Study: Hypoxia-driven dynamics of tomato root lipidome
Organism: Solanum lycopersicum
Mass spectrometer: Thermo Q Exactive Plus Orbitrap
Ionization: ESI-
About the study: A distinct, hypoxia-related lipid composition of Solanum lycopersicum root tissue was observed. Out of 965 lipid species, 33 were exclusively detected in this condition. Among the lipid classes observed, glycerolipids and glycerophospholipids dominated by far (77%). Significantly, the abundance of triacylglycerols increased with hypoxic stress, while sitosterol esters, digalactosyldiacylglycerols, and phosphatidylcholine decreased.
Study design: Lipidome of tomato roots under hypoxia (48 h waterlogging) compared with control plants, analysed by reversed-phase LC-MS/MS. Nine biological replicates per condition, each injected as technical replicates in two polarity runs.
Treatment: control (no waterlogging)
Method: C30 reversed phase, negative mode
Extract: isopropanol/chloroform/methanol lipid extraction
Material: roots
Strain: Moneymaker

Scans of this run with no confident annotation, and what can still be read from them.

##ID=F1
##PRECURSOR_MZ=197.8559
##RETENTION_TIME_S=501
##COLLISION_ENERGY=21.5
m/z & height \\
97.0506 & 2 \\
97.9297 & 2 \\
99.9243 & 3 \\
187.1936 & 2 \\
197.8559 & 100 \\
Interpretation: Reads as inorganic or metal-containing ion. A better scan would help confirm this.

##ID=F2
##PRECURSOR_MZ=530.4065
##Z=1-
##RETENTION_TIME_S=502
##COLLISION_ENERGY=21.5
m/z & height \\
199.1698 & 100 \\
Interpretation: Composition C29H56NO7-; not identified further. A better scan would help confirm this.
Peaks: 199.1698: C12H23O2-

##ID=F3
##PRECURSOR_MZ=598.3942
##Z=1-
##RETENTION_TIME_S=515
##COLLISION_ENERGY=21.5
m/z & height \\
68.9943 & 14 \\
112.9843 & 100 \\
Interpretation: Tentative composition C30H57NNaO9-. Another ion of the same compound would help confirm this.

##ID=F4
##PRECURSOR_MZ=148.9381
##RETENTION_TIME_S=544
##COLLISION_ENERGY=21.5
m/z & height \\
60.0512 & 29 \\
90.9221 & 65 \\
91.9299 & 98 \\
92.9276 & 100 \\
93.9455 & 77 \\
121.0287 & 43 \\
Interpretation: Reads as inorganic or metal-containing ion. The spectrum may be mixed.

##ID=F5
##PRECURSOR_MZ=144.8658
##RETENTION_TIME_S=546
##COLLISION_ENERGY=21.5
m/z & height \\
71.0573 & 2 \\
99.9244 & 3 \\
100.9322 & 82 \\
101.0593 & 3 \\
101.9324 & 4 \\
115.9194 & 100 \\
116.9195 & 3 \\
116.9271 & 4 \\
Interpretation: Reads as inorganic or metal-containing ion. The spectrum may be mixed.

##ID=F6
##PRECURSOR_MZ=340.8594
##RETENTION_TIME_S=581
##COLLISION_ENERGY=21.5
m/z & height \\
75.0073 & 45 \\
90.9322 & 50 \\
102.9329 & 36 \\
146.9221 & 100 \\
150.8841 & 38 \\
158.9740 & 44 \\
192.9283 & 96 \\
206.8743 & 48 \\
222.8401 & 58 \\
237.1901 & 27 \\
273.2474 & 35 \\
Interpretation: Reads as inorganic or metal-containing ion. The spectrum may be mixed.

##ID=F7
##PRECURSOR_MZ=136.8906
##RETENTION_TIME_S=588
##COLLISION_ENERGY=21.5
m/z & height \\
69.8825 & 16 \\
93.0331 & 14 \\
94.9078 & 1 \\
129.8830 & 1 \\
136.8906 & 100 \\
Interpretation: Reads as inorganic or metal-containing ion.

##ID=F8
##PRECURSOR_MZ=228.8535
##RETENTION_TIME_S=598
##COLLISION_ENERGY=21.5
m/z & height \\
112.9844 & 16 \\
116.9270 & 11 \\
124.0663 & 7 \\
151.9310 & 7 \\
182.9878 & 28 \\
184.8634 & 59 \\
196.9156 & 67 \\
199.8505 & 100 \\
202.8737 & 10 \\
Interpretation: Reads as inorganic or metal-containing ion. The spectrum may be mixed.

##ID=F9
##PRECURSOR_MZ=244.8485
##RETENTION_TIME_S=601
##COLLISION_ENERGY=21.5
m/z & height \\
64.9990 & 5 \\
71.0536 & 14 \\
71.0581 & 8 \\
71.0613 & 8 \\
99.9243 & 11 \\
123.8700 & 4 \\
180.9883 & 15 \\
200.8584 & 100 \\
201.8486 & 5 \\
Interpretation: Precursor loses CO2 to 200.8584. No confident formula. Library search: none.

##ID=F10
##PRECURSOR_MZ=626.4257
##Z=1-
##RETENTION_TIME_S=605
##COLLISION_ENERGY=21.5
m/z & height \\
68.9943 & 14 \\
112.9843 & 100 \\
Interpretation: Tentative composition C32H61NNaO9-. Another ion of the same compound would help confirm this.

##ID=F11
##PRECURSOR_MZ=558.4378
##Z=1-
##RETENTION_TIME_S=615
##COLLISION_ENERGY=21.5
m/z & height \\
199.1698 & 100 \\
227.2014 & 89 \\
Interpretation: Tentative composition C31H60NO7-. A better scan would help confirm this.
Peaks: 227.2014: C14H27O2-; 199.1698: C12H23O2-

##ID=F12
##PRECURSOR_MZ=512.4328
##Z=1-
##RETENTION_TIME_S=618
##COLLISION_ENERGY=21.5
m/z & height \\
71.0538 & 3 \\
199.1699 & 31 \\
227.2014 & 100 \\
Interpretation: Tentative composition C30H58NO5-.
Peaks: 227.2014: C14H27O2-; 199.1699: C12H23O2-

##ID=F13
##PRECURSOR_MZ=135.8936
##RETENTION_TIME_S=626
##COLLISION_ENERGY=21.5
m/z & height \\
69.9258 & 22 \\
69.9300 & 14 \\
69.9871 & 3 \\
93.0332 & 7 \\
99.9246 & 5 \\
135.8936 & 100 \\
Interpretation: Reads as inorganic or metal-containing ion.

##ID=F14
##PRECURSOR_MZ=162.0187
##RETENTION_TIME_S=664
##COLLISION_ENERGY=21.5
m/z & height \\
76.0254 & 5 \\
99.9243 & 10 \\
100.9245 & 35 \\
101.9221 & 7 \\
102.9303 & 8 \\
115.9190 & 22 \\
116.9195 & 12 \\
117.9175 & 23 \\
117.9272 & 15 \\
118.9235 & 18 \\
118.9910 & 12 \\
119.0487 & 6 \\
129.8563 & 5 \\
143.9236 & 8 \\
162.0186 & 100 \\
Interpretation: Reads as inorganic or metal-containing ion. The spectrum may be mixed.

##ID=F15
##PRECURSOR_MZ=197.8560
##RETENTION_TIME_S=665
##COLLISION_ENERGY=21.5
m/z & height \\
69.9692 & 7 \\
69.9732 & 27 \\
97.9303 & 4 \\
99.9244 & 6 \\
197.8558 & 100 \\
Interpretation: Reads as inorganic or metal-containing ion.

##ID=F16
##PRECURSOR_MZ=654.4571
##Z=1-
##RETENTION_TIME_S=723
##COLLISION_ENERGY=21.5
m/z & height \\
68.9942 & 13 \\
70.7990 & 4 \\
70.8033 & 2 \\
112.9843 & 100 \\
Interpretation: Tentative composition C34H65NNaO9-. Another ion of the same compound would help confirm this.

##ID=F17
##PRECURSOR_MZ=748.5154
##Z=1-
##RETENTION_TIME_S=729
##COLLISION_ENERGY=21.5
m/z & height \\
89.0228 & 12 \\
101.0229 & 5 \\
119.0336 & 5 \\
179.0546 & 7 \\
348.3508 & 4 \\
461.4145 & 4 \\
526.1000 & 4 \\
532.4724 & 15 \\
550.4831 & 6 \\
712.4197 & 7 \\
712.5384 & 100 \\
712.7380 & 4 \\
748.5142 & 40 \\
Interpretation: Likely the lipid HexCer 34:2;O3 (C40H75NO9, [M+Cl]-). A better scan would help confirm this.
Peaks: 748.5142: C40H75ClNO9- precursor; 712.5384: C40H74NO9- loss of HCl; 550.4831: C34H64NO4- loss of C6H11ClO5; 532.4724: C34H62NO3-

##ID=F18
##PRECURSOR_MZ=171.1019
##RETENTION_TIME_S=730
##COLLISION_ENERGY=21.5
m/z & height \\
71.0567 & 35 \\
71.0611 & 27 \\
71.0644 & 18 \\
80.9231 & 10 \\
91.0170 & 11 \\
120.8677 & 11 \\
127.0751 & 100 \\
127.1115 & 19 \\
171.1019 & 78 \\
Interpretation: Precursor loses CO2 to 127.1115. No confident formula. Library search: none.

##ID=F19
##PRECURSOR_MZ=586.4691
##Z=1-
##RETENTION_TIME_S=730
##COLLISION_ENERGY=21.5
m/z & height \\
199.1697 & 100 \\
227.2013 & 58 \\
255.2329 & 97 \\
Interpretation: Tentative composition C33H64NO7-.
Peaks: 255.2329: C16H31O2-; 227.2013: C14H27O2-; 199.1697: C12H23O2-
